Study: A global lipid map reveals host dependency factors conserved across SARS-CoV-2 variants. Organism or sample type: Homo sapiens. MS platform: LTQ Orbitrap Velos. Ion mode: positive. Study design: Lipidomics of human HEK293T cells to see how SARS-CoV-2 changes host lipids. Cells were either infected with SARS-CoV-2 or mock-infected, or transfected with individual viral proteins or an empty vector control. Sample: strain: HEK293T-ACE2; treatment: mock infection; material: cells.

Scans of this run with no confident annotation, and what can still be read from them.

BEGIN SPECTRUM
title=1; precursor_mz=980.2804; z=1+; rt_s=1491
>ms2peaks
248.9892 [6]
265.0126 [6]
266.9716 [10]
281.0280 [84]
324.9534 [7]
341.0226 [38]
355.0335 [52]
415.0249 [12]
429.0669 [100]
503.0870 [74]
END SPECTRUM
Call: Likely siloxane background ion. A better scan would help confirm this.

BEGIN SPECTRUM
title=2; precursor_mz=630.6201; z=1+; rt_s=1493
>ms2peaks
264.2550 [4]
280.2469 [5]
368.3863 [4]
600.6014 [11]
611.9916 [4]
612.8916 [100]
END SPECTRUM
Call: Composition C42H80NO2+; not identified further. A better scan would help confirm this. Some main peaks are unassigned, so the spectrum may be mixed.

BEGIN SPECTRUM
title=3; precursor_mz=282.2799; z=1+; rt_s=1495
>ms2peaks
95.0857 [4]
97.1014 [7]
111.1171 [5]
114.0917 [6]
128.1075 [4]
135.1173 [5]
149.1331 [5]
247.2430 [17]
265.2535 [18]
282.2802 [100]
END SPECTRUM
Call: Neutral losses: NH3 to 265.2535, H2O + NH3 to 247.2430. A weak lead: FA 18:1 amide, C18H35NO, [M+H]+.

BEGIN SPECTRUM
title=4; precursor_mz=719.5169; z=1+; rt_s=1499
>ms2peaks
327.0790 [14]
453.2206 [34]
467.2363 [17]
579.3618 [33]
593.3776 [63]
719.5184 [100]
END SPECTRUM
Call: C46H72O4P+; most likely C46H71O4P as [M+H]+. No structure assigned.

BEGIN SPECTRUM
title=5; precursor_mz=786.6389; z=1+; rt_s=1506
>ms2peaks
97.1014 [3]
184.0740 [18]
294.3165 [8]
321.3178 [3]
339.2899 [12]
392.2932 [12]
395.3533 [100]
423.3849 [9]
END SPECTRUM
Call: A weak lead: PE O-40:2, C45H88NO7P, [M+H]+.

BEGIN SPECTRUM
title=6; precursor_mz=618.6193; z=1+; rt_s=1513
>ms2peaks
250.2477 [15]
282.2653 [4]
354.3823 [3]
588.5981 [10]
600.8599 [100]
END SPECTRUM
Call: Likely inorganic or metal-containing ion.

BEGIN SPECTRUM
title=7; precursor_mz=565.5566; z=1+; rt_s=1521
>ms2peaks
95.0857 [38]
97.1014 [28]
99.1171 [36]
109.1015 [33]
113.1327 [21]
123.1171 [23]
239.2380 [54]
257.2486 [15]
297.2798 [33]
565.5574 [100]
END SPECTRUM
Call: Ion formula probably C37H73O3+. Another ion of the same compound would help confirm this.

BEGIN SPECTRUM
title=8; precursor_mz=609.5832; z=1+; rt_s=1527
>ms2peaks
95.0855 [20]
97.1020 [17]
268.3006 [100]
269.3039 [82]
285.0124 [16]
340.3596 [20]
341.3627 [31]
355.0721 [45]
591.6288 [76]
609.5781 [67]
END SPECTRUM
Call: Fragments with one fitting formula: 97.1020 C7H13+, 95.0855 C7H11+. No formula scored well. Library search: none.

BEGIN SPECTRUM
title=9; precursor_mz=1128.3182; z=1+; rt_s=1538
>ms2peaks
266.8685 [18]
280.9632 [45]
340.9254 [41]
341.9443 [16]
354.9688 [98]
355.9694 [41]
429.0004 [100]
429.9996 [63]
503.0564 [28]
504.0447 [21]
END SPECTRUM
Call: Likely siloxane background ion. A better scan would help confirm this.

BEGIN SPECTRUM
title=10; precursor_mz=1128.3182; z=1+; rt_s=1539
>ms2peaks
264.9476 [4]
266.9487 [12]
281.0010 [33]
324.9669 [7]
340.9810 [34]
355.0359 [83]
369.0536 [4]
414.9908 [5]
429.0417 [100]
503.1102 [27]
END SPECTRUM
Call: Likely siloxane background ion. A better scan would help confirm this.

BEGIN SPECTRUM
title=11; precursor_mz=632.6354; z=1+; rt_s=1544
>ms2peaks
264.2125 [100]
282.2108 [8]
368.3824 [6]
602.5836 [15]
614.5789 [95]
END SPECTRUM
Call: Composition C42H82NO2+; not identified further. A better scan would help confirm this. Some main peaks are unassigned, so the spectrum may be mixed.

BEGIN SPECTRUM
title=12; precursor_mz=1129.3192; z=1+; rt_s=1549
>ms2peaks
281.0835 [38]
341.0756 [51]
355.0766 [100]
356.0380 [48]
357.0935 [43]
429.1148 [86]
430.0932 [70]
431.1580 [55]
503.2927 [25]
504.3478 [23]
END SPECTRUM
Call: Likely siloxane background ion. A better scan would help confirm this.

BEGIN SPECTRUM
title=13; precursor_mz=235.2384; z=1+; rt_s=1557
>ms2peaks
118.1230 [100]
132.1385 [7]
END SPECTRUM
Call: Main product ions: 132.1385 C7H18NO+, 118.1230 C6H16NO+. Ion formula probably C12H31N2O2+.

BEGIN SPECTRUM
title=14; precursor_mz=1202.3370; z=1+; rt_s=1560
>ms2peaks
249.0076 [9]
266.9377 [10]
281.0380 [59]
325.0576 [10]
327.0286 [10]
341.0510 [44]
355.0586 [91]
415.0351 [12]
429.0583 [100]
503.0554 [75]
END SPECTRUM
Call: Likely siloxane background ion. A better scan would help confirm this.

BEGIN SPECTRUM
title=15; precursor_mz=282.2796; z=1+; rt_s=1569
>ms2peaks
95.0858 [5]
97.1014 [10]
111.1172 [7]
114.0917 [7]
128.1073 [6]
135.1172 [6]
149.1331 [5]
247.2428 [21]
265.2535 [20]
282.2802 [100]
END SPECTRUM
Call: Neutral losses: NH3 to 265.2535, H2O + NH3 to 247.2428. A weak lead: FA 18:1 amide, C18H35NO, [M+H]+.

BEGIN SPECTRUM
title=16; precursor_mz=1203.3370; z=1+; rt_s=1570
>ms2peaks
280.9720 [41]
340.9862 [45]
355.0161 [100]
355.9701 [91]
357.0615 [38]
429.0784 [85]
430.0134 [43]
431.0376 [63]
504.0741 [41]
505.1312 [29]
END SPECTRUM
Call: Likely siloxane background ion. A better scan would help confirm this.

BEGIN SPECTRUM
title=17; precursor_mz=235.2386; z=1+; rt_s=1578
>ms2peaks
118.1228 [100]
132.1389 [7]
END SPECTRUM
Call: Fragment formulas: 132.1389 C7H18NO+, 118.1228 C6H16NO+. Ion formula probably C12H31N2O2+.

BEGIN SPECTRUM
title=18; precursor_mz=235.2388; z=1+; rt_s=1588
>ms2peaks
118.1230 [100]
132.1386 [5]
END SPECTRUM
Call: Ion formula probably C12H31N2O2+.

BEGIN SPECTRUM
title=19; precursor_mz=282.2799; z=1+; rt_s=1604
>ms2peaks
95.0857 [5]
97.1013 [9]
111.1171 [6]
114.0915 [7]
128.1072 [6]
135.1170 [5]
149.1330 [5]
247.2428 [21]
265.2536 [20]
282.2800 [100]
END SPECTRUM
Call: Neutral losses: NH3 to 265.2536, H2O + NH3 to 247.2428. A weak lead: FA 18:1 amide, C18H35NO, [M+H]+.

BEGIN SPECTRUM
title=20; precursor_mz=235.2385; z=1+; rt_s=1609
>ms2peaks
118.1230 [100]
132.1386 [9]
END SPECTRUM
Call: Ion formula probably C12H31N2O2+.

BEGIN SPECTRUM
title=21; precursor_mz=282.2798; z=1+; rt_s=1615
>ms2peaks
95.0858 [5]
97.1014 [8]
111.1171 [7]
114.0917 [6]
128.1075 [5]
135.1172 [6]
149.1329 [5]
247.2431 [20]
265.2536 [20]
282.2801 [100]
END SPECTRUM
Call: Neutral losses: NH3 to 265.2536, H2O + NH3 to 247.2431. A weak lead: FA 18:1 amide, C18H35NO, [M+H]+.

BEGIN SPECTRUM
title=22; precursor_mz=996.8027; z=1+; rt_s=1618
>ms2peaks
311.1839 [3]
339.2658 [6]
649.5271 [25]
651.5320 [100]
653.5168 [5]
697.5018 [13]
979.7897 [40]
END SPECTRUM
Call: Composition C65H106NO6+; not identified further. A better scan would help confirm this.

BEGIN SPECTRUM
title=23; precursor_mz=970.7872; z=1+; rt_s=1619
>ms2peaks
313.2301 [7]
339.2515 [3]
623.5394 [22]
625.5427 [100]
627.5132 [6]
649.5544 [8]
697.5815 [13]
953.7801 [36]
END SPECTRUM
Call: Ion formula probably C63H104NO6+.

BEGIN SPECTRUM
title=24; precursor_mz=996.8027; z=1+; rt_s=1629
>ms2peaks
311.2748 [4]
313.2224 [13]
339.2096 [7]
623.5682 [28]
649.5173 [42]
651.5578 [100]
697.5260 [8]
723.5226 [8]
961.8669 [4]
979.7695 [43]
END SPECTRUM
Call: Main product ions: 651.5578 C40H75O6+, 311.2748 C23H35+. Ion formula probably C65H106NO6+.

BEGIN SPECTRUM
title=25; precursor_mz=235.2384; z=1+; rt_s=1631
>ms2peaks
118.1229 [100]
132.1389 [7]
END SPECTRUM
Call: Ion formula probably C12H31N2O2+.

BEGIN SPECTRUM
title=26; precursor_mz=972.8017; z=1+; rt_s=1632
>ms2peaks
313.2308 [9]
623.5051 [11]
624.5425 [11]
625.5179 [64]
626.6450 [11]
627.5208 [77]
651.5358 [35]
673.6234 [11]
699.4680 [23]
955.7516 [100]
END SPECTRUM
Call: Ion formula probably C63H106NO6+.

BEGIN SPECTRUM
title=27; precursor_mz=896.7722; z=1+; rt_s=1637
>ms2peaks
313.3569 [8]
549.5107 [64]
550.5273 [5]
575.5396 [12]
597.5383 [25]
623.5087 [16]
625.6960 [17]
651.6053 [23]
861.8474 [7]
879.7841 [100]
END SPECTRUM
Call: Ion formula probably C57H102NO6+.

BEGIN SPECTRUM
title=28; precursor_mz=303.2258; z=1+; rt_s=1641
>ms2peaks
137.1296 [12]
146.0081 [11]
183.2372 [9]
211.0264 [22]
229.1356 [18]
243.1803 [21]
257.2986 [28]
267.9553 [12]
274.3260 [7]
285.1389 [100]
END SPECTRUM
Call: Ion formula probably C13H32N2NaO4+. Another ion of the same compound would help confirm this. Some main peaks are unassigned, so the spectrum may be mixed.

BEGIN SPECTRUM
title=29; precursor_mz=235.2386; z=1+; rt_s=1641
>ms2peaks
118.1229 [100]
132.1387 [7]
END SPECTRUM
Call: Ion formula probably C12H31N2O2+.

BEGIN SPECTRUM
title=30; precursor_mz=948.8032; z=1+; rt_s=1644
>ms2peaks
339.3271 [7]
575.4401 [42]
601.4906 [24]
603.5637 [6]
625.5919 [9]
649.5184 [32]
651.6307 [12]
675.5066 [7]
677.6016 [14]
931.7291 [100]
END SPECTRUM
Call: Ion formula probably C61H106NO6+. Some main peaks are unassigned, so the spectrum may be mixed.

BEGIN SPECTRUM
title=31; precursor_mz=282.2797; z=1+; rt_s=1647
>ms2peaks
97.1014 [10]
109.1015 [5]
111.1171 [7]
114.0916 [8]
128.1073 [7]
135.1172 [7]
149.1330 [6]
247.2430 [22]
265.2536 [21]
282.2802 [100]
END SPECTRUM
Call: Neutral losses: NH3 to 265.2536, H2O + NH3 to 247.2430. Peaks explained: 265.2536 C18H33O+, 247.2430 C18H31+, 97.1014 C7H13+. A weak lead: FA 18:1 amide, C18H35NO, [M+H]+.

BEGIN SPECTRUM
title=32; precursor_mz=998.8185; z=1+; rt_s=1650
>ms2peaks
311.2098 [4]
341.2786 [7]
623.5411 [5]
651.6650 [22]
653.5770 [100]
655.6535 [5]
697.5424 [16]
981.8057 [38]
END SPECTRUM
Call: Composition C65H108NO6+; not identified further. Likely class: Glycerolipids. A better scan would help confirm this.

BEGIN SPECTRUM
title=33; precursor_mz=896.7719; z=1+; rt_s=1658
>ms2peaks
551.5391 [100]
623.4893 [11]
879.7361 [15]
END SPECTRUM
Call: Ion formula probably C57H102NO6+.

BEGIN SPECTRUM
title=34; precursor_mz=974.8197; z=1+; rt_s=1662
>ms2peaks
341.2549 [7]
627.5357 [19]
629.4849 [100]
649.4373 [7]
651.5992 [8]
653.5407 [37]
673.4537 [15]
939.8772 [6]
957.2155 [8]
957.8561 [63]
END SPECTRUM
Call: Composition C63H108NO6+; not identified further.
